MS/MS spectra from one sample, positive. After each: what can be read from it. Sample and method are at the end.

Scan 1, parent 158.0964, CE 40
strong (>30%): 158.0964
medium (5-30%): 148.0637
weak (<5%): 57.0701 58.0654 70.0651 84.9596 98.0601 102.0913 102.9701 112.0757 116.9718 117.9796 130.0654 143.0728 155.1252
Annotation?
Best ion formula, uncertain: C11H12N+. The call may need more than this one scan. Elutes at 12.6 min.

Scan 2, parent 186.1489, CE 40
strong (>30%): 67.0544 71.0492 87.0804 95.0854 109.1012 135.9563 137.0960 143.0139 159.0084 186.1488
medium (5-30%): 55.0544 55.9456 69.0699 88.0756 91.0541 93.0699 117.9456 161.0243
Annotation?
C10H20NO2+; most likely C10H19NO2 as [M+H]+. No structure assigned. Estimated probability 0.77. Elutes at 12.6 min.
Peaks: m/z 55.0544 C4H7+; m/z 67.0544 C5H7+; m/z 69.0699 C5H9+; m/z 71.0492 C4H7O+; m/z 87.0804 C5H11O+ (loss of C5H9NO); m/z 88.0756 C4H10NO+ (loss of C6H10O); m/z 91.0541 C7H7+ (loss of C3H13NO2); m/z 93.0699 C7H9+ (loss of C3H11NO2); m/z 95.0854 C7H11+ (loss of C3H9NO2); m/z 109.1012 C8H13+ (loss of C2H7NO2); m/z 137.0960 C9H13O+ (loss of CH7NO); m/z 186.1488 C10H20NO2+ (precursor)
Structure candidates for C10H19NO2 [M+H]+, most likely first: methyl 2-[1-(aminomethyl)cyclohexyl]acetate, COC(=O)CC1(CN)CCCCC1 0.26; Atagabalin, CC1CC(CN)(CC(=O)O)CC1C 0.06; none of these 0.68

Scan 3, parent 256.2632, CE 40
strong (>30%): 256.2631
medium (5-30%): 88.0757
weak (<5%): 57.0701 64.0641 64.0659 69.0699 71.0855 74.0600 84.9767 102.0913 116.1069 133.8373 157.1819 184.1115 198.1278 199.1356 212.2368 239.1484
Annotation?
[M+H]+ of C16H33NO; probably Palmitamide, CCCCCCCCCCCCCCCC(N)=O or a near isomer. Class: Fatty Acyls. Estimated probability 0.84. Elutes at 12.6 min.
Peaks: m/z 57.0701 C4H9+; m/z 69.0699 C5H9+; m/z 71.0855 C5H11+; m/z 74.0600 C3H8NO+; m/z 88.0757 C4H10NO+; m/z 102.0913 C5H12NO+; m/z 116.1069 C6H14NO+; m/z 212.2368 C14H30N+ (loss of C2H4O); m/z 256.2631 C16H34NO+ (precursor)
Structure candidates for C16H33NO [M+H]+, most likely first: Palmitamide, CCCCCCCCCCCCCCCC(N)=O 0.42; none of these 0.58

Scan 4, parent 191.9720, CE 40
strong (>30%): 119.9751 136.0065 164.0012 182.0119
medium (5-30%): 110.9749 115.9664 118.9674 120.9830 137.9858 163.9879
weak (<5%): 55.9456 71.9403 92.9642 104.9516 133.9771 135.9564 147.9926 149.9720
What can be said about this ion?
Reads as metal adduct ion. Estimated probability 0.52. Elutes at 12.6 min.

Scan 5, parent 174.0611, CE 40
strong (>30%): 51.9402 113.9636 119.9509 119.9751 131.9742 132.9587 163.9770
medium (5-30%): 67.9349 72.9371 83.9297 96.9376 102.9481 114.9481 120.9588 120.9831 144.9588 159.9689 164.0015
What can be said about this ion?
Best ion formula, uncertain: C4H16NO2S2+. This ion alone may not settle the call. Some main peaks are unassigned, so the spectrum may be mixed. The spectrum may be mixed. Elutes at 12.6 min.

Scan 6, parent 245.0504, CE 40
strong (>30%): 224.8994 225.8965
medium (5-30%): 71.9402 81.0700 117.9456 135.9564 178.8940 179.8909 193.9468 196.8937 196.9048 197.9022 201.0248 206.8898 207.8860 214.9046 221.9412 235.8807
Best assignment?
Reads as inorganic or metal-containing ion. Estimated probability 0.65. Elutes at 12.6 min.

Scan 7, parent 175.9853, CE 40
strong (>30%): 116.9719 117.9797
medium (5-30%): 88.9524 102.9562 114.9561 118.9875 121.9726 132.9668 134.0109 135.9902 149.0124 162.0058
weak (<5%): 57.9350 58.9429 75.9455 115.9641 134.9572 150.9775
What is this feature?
Reads as inorganic or metal-containing ion. Estimated probability 0.80. The spectrum may be mixed. Elutes at 12.7 min.

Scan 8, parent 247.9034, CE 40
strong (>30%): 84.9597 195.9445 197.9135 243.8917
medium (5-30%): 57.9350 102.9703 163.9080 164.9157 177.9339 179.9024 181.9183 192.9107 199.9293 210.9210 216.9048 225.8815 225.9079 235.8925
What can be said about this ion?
Reads as inorganic or metal-containing ion. Estimated probability 0.65. Elutes at 12.7 min.

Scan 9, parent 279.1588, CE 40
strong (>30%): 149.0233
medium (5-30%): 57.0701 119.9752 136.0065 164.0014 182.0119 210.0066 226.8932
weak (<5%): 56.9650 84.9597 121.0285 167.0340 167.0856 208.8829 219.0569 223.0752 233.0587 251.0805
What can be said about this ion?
C16H23O4+; most likely C16H22O4 as [M+H]+. No structure assigned. Class: Benzene and substituted derivatives. Estimated probability 0.83. Elutes at 12.7 min.
Peaks: m/z 57.0701 C4H9+; m/z 149.0233 C8H5O3+; m/z 167.0856 C13H11+
Structure candidates for C16H22O4 [M+H]+, most likely first: Dibutyl phthalate, CCCCOC(=O)c1ccccc1C(=O)OCCCC 0.11; Diisobutyl phthalate, CC(C)COC(=O)c1ccccc1C(=O)OCC(C)C 0.10; Octyl hydrogen phthalate, CCCCCCCCOC(=O)c1ccccc1C(=O)O 0.03; none of these 0.76

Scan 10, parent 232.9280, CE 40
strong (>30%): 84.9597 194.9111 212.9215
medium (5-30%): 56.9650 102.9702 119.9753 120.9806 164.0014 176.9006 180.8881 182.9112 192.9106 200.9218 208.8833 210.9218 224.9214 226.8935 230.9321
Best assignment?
Reads as inorganic or metal-containing ion. Estimated probability 0.65. Elutes at 12.7 min.

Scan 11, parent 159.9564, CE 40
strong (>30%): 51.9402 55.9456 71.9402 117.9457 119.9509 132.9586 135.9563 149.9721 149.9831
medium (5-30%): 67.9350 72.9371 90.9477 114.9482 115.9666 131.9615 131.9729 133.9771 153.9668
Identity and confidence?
Reads as inorganic or metal-containing ion. Estimated probability 0.65. The spectrum may be mixed. Elutes at 12.7 min.

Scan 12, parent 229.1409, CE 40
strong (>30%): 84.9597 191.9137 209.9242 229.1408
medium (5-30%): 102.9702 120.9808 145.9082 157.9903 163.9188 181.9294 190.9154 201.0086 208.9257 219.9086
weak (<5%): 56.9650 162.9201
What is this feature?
Composition C10H22NaO4+; not identified further. This ion alone may not settle the call. Some main peaks are unassigned, so the spectrum may be mixed. Elutes at 12.7 min.

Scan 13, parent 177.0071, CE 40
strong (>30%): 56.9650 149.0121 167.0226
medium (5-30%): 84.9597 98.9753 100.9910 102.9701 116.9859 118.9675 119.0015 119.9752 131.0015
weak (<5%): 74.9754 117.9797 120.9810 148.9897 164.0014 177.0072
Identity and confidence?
Probably not a sample metabolite as such: calcium adduct ion, CaC5H8NO2Na+. Estimated probability 0.93. Elutes at 12.7 min.

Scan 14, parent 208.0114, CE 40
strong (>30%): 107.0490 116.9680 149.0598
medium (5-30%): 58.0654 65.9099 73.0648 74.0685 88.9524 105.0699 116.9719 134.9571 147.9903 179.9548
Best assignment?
Mass differences fit C2H4O2 to 147.9903. Elutes at 12.7 min.

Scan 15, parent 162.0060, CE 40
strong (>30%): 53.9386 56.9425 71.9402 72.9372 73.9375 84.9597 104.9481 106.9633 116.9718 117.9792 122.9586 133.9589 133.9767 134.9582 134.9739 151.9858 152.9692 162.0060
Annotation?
Reads as inorganic or metal-containing ion. Estimated probability 0.65. Elutes at 12.7 min.

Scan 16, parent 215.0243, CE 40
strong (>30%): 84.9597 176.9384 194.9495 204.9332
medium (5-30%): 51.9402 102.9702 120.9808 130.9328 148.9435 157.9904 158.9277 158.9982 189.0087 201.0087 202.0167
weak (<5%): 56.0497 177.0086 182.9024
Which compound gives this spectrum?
Reads as inorganic or metal-containing ion. Estimated probability 0.65. The spectrum may be mixed. Elutes at 12.7 min.

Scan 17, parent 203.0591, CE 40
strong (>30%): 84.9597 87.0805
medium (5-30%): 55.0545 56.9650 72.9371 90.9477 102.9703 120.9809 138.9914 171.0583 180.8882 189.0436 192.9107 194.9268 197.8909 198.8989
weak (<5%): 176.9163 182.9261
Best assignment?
Small ions: 87.0805 C5H11O+, 55.0545 C4H7+. Elutes at 12.7 min.

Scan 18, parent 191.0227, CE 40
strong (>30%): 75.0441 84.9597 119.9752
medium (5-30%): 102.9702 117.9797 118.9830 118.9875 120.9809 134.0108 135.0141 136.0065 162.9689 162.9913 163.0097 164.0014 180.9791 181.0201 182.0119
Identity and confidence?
Mass differences fit C2H4 to 162.9913. Small ions: 75.0441 C3H7O2+. Elutes at 12.7 min.

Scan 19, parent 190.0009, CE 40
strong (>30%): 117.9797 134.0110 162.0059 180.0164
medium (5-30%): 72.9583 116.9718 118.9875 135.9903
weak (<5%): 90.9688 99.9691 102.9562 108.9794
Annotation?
Probably not a sample metabolite as such: nickel adduct ion, NiC5H10NO3+. Estimated probability 0.84. Elutes at 12.7 min.

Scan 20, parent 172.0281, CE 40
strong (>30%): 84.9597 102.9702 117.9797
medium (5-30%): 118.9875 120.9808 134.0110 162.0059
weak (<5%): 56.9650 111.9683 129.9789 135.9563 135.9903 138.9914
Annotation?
Reads as inorganic or metal-containing ion. Estimated probability 0.80. Elutes at 12.7 min.

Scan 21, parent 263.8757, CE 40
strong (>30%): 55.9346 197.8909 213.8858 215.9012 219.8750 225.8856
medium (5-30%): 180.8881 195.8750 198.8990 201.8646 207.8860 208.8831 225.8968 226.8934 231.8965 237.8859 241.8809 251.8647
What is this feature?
Reads as inorganic or metal-containing ion. Estimated probability 0.65. Elutes at 12.8 min.

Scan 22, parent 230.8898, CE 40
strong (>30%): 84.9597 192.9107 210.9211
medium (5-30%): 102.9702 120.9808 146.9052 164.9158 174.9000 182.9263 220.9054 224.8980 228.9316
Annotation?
Reads as inorganic or metal-containing ion. Estimated probability 0.80. Elutes at 12.8 min.

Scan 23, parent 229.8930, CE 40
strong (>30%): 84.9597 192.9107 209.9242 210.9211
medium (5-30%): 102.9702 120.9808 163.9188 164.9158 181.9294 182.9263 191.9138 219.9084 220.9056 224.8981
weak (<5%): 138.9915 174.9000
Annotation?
Reads as inorganic or metal-containing ion. Estimated probability 0.80. Elutes at 12.8 min.

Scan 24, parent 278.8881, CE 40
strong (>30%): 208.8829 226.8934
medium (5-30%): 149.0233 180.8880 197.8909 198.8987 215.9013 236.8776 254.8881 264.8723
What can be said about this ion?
Reads as inorganic or metal-containing ion. Estimated probability 0.80. Elutes at 12.8 min.

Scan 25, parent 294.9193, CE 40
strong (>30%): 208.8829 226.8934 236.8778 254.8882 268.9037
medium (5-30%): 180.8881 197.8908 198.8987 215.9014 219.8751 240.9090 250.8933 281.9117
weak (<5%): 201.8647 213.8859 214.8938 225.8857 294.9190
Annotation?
Reads as inorganic or metal-containing ion. Estimated probability 0.80. Elutes at 12.8 min.

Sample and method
Species: Homo sapiens
Acquired on: Thermo Q Exactive HF-X Orbitrap
Sample metadata: method: reversed phase C18, positive mode; material: monocytes (cultured cells); treatment: beta-glucan; chromatography: Reversed phase; ACQUITY UPLC BEH C18 (100 x 2.1mm,1.7um)
Data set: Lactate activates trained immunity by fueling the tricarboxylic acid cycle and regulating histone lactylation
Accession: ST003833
